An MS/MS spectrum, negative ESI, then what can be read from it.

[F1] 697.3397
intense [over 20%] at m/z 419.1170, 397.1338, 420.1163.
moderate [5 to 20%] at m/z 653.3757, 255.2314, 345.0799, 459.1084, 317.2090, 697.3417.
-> Formula candidates: C43H45N4O5-, score 0.12. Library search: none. Eluted at 7.5 min.

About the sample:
Source: Asparagopsis taxiformis
MS platform: Bruker timsTOF
Study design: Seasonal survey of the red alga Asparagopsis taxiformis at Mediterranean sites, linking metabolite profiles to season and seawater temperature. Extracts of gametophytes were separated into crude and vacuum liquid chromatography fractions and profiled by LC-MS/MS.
Sampling year: 2022
Extract: crude extract
Material: gametophyte thalli
Time: Summer
Sample metadata: month: 6
Study: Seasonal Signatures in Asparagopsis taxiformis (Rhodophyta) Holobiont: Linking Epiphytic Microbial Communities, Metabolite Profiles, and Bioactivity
